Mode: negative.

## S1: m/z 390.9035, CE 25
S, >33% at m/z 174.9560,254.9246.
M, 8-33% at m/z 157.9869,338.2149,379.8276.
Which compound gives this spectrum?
Reads as inorganic or metal-containing ion. Observed at 281 s.

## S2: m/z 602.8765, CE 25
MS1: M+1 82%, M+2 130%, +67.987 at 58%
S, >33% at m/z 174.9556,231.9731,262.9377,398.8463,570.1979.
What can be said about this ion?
Reads as inorganic or metal-containing ion. Observed at 281 s.

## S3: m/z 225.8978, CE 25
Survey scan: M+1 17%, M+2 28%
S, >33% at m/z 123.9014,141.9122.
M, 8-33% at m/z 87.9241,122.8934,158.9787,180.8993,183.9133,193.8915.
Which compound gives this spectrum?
Reads as inorganic or metal-containing ion. Observed at 285 s.

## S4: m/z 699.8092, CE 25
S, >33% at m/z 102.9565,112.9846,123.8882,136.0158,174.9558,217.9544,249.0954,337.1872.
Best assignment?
Reads as inorganic or metal-containing ion. Observed at 291 s.

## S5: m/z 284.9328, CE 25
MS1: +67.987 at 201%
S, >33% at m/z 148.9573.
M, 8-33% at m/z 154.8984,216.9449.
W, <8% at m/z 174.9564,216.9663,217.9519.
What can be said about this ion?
Reads as inorganic or metal-containing ion. Observed at 305 s.

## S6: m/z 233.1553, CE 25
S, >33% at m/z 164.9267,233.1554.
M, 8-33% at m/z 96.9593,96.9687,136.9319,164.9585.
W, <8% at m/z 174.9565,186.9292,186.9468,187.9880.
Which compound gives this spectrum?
Reads as inorganic or metal-containing ion. The spectrum may be mixed. Observed at 307 s.

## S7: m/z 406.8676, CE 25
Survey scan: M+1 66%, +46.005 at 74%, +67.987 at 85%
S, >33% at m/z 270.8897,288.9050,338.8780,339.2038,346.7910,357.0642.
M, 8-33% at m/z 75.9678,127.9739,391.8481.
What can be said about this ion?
Reads as inorganic or metal-containing ion. Observed at 322 s.

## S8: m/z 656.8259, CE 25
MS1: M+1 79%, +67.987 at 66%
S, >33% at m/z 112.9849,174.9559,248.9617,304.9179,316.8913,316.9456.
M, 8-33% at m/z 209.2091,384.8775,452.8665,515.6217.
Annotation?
Reads as inorganic or metal-containing ion. Observed at 326 s.

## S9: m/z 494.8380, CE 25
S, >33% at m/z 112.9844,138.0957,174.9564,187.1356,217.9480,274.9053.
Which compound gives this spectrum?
Reads as inorganic or metal-containing ion. The spectrum may be mixed. Observed at 327 s.

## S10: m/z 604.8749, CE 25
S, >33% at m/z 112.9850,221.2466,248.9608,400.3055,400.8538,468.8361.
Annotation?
Reads as inorganic or metal-containing ion. Observed at 353 s.

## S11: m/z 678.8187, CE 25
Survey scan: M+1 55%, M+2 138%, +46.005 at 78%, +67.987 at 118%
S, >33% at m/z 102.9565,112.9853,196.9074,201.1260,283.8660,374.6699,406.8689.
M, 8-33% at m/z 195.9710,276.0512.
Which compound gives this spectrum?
Reads as inorganic or metal-containing ion. Observed at 360 s.

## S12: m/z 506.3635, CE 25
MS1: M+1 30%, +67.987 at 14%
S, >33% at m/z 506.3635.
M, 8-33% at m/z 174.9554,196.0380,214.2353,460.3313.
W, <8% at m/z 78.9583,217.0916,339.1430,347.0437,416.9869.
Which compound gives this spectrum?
Tentative composition C26H53NO6P-. Observed at 367 s.

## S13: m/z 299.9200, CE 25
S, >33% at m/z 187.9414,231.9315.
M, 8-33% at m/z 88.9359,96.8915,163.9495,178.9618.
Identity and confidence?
Reads as inorganic or metal-containing ion. Observed at 368 s.

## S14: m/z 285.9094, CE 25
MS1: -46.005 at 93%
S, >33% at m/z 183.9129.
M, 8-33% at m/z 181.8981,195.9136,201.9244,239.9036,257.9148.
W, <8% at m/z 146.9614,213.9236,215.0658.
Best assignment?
Reads as inorganic or metal-containing ion. Observed at 374 s.

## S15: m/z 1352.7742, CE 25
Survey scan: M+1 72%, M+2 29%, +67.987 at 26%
S, >33% at m/z 87.0079,290.0897 [C11H16NO8-],1352.7742 [C65H114N3O26- (precursor)].
M, 8-33% at m/z 191.1324 [C12H17NO-•],357.9377,361.0119,422.9562,554.7951,620.2893,1061.6868 [C52H101O21-].
Which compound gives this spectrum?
Tentative composition C65H114N3O26-. Observed at 391 s.
Chance of each structure for C65H115N3O26 [M-H]-: 17% GM2 d18:0/16:2, CCCC=CCC=CCCCCCCCC(=O)NC(COC1OC(CO)C(OC2OC(CO)C(OC3OC(CO)C(O)C(O)C3NC(C)=O)C(OC3(C(=O)O)CC(O)C(NC(C)=O)C(C(O)C(O)CO)O3)C2O)C(O)C1O)C(O)CCCCCCCCCCCCCCC; 9% GM2 d18:1/16:1, CCCCCCC=CCCCCCCCC(=O)NC(COC1OC(CO)C(OC2OC(CO)C(OC3OC(CO)C(O)C(O)C3NC(C)=O)C(OC3(C(=O)O)CC(O)C(NC(C)=O)C(C(O)C(O)CO)O3)C2O)C(O)C1O)C(O)C=CCCCCCCCCCCCCC; 5% GM2 d20:1/14:1, CCCCC=CCCCCCCCC(=O)NC(COC1OC(CO)C(OC2OC(CO)C(OC3OC(CO)C(O)C(O)C3NC(C)=O)C(OC3(C(=O)O)CC(O)C(NC(C)=O)C(C(O)C(O)CO)O3)C2O)C(O)C1O)C(O)C=CCCCCCCCCCCCCCCC; 69% not listed

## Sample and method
Source: Homo sapiens
MS platform: ABI Sciex 6600 TripleTOF
Genotype: circLARP2 knockout
Strain: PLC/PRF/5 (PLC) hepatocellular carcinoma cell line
Material: Cultured cells
Run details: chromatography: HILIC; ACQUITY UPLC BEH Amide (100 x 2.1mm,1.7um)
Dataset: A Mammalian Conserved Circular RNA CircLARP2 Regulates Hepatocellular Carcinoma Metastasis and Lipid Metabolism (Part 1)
